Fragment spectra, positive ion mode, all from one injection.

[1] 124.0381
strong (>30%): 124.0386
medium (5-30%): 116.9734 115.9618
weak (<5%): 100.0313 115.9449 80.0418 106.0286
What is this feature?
Best ion formula, uncertain: C6H6NO2+. This scan alone may not settle the call. tR 10.9 min.

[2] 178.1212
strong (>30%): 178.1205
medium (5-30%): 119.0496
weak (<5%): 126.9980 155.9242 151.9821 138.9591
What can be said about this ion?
Composition C11H16NO+; not identified further. This scan alone may not settle the call. (p = 0.96). tR 11.0 min.
Peak formulas, by exact mass: 178.1205: C11H16NO+ (precursor); 119.0496: C8H7O+ loss of C3H9N

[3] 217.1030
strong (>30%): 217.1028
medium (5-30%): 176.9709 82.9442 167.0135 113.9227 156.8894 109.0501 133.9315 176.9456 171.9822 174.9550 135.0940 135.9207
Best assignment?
Likely inorganic or metal-containing ion. This scan alone may not settle the call. (p = 0.53). tR 11.1 min.

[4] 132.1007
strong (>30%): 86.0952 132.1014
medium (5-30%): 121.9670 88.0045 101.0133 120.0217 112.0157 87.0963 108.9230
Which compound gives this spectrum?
Tentatively Leucine, CC(C)CC(N)C(=O)O or a related isomer (C6H13NO2, [M+H]+). Likely class: Carboxylic acids and derivatives. This scan alone may not settle the call. (p = 0.64). tR 11.2 min.
Peak formulas, by exact mass: 132.1014: C6H14NO2+ (precursor); 86.0952: C5H12N+ loss of CH2O2
Ranked candidates for C6H13NO2 [M+H]+: Leucine, CC(C)CC(N)C(=O)O 0.64; Isoleucine, CCC(C)C(N)C(=O)O 0.05; something else 0.31

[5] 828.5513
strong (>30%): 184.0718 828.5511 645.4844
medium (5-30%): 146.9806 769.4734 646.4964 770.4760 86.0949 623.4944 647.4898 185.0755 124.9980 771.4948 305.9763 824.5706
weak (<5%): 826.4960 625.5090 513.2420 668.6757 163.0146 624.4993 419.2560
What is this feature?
Best ion formula, uncertain: C46H80NNaO8P+. (p = 0.63). tR 11.2 min.
Peak formulas, by exact mass: 828.5511: C46H80NNaO8P+ (precursor); 770.4760: C43H72NaO8P+•; 769.4734: C43H71NaO8P+ loss of C3H9N; 146.9806: C2H5NaO4P+; 86.0949: C5H12N+

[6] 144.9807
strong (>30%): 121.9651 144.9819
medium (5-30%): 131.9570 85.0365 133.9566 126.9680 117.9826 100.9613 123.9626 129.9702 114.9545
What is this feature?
Best ion formula, uncertain: C2H7ClO3P+. This scan alone may not settle the call. Much of the strong signal is not assigned to this ion. tR 11.2 min.

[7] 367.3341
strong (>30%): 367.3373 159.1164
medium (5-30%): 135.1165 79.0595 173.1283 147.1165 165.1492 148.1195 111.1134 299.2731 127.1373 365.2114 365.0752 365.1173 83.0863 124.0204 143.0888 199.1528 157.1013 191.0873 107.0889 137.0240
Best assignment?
Small ions: 159.1164 C12H15+, 157.1013 C12H13+, 147.1165 C11H15+, 135.1165 C10H15+. tR 11.3 min.

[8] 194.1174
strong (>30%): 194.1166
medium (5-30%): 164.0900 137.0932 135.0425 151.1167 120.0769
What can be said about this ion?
Composition C11H16NO2+; not identified further. tR 11.4 min.

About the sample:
Organism or sample type: Mus musculus
MS platform: maXis
Dataset: CalTech murine model autism study
Keywords: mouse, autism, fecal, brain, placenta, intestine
